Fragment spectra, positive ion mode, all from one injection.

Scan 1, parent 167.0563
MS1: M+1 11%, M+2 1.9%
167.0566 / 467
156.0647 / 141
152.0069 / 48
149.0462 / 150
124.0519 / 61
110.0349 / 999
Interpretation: [M+H]+ of C6H6N4O2; best candidate, uncertain: 1-Methylxanthine, Cn1c(=O)[nH]c2nc[nH]c2c1=O. Likely class: Imidazopyrimidines. Estimated probability 0.64. RT = 0.9 min CE 15.
Peaks: m/z 167.0566 precursor; m/z 149.0462 C6H5N4O+ loss of H2O; m/z 124.0519 C5H6N3O+ loss of HNCO; m/z 110.0349 C4H4N3O+ loss of C2H3NO
Structure candidates for C6H6N4O2 [M+H]+, most likely first: 64% 1-Methylxanthine, Cn1c(=O)[nH]c2nc[nH]c2c1=O; 5% 3-imino-5-methylpyrrolo[3,4-c]pyrazole-4,6-diol, Cn1c(O)c2c(c1O)C(=N)N=N2; 31% not listed

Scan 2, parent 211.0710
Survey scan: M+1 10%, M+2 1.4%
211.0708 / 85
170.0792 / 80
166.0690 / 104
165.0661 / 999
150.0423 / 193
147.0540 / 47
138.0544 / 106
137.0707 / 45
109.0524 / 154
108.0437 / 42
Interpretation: [M+H]+ of C9H10N2O4; best candidate, uncertain: 2-[(1-methyl-6-oxopyridine-3-carbonyl)amino]acetic acid, Cn1cc(C(=O)NCC(=O)O)ccc1=O. Likely class: Carboxylic acids and derivatives. Estimated probability 0.62. RT = 0.9 min CE 15.
Peaks: m/z 211.0708 precursor; m/z 165.0661 C8H9N2O2+ loss of CH2O2; m/z 147.0540 C8H7N2O+ loss of CH2O2 + H2O; m/z 138.0544 C7H8NO2+ loss of C2H3NO2; m/z 137.0707 C7H9N2O+ loss of C2H2O3; m/z 108.0437 C6H6NO+ loss of C3H5NO3
Structure candidates for C9H10N2O4 [M+H]+, most likely first: 62% 2-[(1-methyl-6-oxopyridine-3-carbonyl)amino]acetic acid, Cn1cc(C(=O)NCC(=O)O)ccc1=O; 38% not listed

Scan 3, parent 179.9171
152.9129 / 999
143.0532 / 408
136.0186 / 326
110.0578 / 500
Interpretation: Tentative composition C3BrN3Na+. Some main peaks are unassigned, so the spectrum may be mixed. RT = 0.4 min CE 15.

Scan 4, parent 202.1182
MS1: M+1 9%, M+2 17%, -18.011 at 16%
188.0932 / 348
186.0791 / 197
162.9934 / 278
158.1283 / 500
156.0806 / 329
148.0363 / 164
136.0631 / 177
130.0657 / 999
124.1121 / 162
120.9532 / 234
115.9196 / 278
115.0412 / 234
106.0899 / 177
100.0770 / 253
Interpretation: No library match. No confident formula. Mass differences fit CO2 to 158.1283. Fragments with one fitting formula: 124.1121 C8H14N+, 100.0770 C5H10NO+. RT = 1.1 min CE 15.

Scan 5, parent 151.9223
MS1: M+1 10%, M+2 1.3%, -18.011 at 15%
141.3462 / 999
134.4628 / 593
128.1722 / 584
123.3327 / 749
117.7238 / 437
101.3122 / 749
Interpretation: Reads as inorganic or metal-containing ion. This scan alone may not settle the call. Estimated probability 0.78. RT = 0.1 min CE 15.

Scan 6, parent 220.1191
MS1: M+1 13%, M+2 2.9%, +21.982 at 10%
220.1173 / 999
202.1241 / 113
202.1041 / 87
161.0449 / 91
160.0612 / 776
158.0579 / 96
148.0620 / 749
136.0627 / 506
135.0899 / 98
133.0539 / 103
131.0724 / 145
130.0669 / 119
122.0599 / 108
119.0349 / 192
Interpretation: [M+H]+ of C10H13N5O; best candidate, uncertain: Zeatin, CC(=CCNc1nc[nH]c2ncnc1-2)CO. Estimated probability 0.57. RT = 1.0 min CE 15.
Peaks: m/z 220.1173 precursor; m/z 161.0449 C7H5N4O+ loss of C3H9N; m/z 160.0612 C7H6N5+ loss of C3H8O; m/z 148.0620 C6H6N5+ loss of C4H8O; m/z 136.0627 C5H6N5+ loss of C5H8O; m/z 122.0599 C7H8NO+ loss of C3H6N4; m/z 119.0349 C5H3N4+ loss of C5H11NO
Structure candidates for C10H13N5O [M+H]+, most likely first: 57% Zeatin, CC(=CCNc1nc[nH]c2ncnc1-2)CO; 43% not listed

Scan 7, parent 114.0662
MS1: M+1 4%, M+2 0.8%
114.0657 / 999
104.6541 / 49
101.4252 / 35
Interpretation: Tentative composition C4H8N3O+. This ion alone may not settle the call. RT = 0.7 min CE 15.

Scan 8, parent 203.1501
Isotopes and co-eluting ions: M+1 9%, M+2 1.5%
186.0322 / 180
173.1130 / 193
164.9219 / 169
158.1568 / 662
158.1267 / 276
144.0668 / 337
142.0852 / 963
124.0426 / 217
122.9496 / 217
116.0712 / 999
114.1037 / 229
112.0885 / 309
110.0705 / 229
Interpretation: Tentative composition C8H19N4O2+. This spectrum alone may not be enough to confirm it. Estimated probability 0.73. RT = 0.7 min CE 15.
Peaks: m/z 116.0712 C5H10NO2+ loss of C3H9N3; m/z 114.1037 C5H12N3+ loss of C3H7NO2; m/z 110.0705 C5H8N3+ loss of C3H11NO2

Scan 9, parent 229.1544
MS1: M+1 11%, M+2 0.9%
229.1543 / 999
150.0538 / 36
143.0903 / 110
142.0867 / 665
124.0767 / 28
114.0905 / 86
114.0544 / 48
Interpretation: [M]+ of C11H21N2O3; best candidate, uncertain: Tmap, CC(C(=O)N1CCCC1C(=O)[O-])[N+](C)(C)C. Estimated probability 0.67. RT = 1.1 min CE 15.
Peaks: m/z 229.1543 precursor; m/z 142.0867 C7H12NO2+ loss of C4H9NO; m/z 124.0767 C7H10NO+ loss of C4H11NO2; m/z 114.0905 C6H12NO+ loss of C5H9NO2; m/z 114.0544 C5H8NO2+ loss of C6H13NO
Structure candidates, most likely first: 67% Tmap, CC(C(=O)N1CCCC1C(=O)[O-])[N+](C)(C)C as [M]+; 3% C[N+](C)(C)CCC(=O)N1CCCC1C(=O)O as [M]+ (in silico); 30% not listed

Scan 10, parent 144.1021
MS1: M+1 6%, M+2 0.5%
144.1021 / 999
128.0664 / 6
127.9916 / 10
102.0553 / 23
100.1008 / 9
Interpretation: Composition C7H14NO2+; not identified further. RT = 0.8 min CE 15.

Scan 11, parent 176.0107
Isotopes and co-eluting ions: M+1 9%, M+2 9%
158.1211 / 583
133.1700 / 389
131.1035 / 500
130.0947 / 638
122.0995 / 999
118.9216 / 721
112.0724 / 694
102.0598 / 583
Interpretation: Tentative composition C7H7KNO2+. This ion alone may not settle the call. Some main peaks are unassigned, so the spectrum may be mixed. RT = 0.7 min CE 15.

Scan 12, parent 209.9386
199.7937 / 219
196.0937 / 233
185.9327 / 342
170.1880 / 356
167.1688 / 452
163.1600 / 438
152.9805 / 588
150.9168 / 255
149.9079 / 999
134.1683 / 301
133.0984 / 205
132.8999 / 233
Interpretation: Reads as inorganic or metal-containing ion. This scan alone may not settle the call. Estimated probability 0.78. The spectrum may be mixed. RT = 0.3 min CE 15.

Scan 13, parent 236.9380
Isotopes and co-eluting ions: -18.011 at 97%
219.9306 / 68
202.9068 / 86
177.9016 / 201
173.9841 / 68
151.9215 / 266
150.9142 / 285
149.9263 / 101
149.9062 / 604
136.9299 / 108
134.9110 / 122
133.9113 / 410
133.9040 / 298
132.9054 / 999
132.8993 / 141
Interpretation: Reads as inorganic or metal-containing ion. This scan alone may not settle the call. Estimated probability 0.78. RT = 0.1 min CE 15.

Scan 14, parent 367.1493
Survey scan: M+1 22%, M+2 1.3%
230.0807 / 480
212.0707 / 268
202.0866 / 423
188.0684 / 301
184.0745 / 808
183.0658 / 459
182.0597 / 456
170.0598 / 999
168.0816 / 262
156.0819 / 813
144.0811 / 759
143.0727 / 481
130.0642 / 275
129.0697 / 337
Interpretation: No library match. Tentative formulas, best first: C17H23N2O7+ 0.40. Fragments with one fitting formula: 156.0819 C11H10N+, 144.0811 C10H10N+. RT = 1.0 min CE 15.

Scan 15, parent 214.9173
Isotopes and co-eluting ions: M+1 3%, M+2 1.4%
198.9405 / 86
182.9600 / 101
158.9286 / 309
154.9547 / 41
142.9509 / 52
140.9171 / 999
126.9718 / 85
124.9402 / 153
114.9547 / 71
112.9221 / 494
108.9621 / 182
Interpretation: Reads as inorganic or metal-containing ion. Estimated probability 0.80. RT = 0.6 min CE 15.

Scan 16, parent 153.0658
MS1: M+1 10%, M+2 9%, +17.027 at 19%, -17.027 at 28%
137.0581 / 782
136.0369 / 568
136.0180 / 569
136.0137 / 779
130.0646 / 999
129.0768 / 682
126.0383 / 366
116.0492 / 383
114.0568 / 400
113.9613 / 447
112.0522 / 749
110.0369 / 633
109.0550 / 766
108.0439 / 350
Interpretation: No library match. No confident formula. Mass differences fit CH3NO to 108.0439. RT = 0.9 min CE 15.

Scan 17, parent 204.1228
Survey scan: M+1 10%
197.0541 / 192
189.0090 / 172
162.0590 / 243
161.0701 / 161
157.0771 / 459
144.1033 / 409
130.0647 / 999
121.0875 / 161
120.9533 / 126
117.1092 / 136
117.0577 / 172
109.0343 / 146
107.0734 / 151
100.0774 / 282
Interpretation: Tentative composition C9H18NO4+. This scan alone may not settle the call. Some main peaks are unassigned, so the spectrum may be mixed. RT = 0.9 min CE 15.

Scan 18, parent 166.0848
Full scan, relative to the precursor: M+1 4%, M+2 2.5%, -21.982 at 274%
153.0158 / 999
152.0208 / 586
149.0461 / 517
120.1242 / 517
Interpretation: Tentative composition C7H13NNaO2+. This ion alone may not settle the call. Some main peaks are unassigned, so the spectrum may be mixed. RT = 0.1 min CE 15.

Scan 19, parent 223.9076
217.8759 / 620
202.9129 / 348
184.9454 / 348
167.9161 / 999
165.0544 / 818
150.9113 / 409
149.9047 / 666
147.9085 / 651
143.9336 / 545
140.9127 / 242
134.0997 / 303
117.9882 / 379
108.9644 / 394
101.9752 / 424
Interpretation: Reads as inorganic or metal-containing ion. This scan alone may not settle the call. Estimated probability 0.78. RT = 0.6 min CE 15.

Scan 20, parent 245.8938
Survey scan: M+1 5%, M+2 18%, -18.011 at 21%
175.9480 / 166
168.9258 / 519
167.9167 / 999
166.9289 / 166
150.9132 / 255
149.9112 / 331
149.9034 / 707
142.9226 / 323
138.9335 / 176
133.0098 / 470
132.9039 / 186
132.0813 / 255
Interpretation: Reads as inorganic or metal-containing ion. This scan alone may not settle the call. Estimated probability 0.78. RT = 0.2 min CE 15.

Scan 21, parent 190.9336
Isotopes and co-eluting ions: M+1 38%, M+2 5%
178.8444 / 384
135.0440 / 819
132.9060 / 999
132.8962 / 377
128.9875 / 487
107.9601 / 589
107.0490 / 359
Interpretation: Reads as inorganic or metal-containing ion. This scan alone may not settle the call. Estimated probability 0.78. RT = 0.5 min CE 15.

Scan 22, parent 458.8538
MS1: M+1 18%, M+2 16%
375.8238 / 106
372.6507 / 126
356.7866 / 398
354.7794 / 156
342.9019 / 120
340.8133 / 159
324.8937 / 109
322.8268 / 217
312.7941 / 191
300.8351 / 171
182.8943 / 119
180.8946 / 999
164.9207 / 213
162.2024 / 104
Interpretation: Reads as inorganic or metal-containing ion. This scan alone may not settle the call. Estimated probability 0.78. RT = 0.6 min CE 15.

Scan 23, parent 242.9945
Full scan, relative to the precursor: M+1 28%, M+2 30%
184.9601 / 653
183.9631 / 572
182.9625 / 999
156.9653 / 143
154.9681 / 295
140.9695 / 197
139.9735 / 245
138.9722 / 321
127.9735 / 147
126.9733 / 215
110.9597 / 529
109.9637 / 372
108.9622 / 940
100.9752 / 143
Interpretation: Reads as inorganic or metal-containing ion. Estimated probability 0.80. RT = 0.6 min CE 15.

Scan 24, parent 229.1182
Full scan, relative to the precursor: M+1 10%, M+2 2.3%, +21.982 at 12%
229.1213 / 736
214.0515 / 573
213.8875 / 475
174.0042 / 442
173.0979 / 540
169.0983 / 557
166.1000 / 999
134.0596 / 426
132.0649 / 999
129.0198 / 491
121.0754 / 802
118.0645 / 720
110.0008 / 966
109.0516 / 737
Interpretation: Likely formula C10H16N2O4 ([M+H]+, ion C10H17N2O4+). This scan alone may not settle the call. Estimated probability 0.79. RT = 0.8 min CE 15.
Peaks: m/z 169.0983 C8H13N2O2+ loss of C2H4O2; m/z 134.0596 C8H8NO+ loss of C2H9NO3; m/z 132.0649 C5H10NO3+ loss of C5H7NO; m/z 121.0754 C7H9N2+ loss of C3H8O4; m/z 118.0645 C8H8N+ loss of C2H9NO4

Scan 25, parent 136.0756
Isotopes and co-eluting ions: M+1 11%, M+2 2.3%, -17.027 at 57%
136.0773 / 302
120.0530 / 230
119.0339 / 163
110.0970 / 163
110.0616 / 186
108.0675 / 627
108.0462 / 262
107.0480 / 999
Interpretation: Tentative composition C8H10NO+. Some main peaks are unassigned, so the spectrum may be mixed. RT = 1.2 min CE 15.

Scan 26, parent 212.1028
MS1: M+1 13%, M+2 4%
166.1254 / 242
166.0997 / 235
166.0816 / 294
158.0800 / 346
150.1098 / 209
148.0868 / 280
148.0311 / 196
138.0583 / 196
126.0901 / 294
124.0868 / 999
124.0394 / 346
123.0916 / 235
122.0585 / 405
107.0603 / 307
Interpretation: Tentative composition C9H14N3O3+. RT = 0.8 min CE 15.

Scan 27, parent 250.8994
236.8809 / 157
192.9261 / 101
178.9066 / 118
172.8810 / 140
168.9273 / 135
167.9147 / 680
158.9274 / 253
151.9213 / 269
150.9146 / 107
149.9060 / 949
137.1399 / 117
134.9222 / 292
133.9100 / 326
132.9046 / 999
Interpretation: Reads as inorganic or metal-containing ion. Estimated probability 0.80. The spectrum may be mixed. RT = 0.3 min CE 15.

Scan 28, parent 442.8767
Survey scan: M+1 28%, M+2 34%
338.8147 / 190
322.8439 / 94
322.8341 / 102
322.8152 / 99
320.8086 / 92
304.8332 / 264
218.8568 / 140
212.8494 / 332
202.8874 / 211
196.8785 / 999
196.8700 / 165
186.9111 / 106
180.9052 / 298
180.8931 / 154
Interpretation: Reads as inorganic or metal-containing ion. This scan alone may not settle the call. Estimated probability 0.78. RT = 0.7 min CE 15.

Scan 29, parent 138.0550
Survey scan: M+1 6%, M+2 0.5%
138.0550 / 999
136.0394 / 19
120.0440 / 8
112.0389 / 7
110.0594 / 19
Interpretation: Tentative composition C7H8NO2+. Estimated probability 0.80. RT = 0.7 min CE 15.
Peaks: m/z 138.0550 precursor; m/z 120.0440 C7H6NO+ loss of H2O; m/z 112.0389 C5H6NO2+ loss of C2H2; m/z 110.0594 C6H8NO+ loss of CO

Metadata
Instrument: Waters SYNAPT G2-S
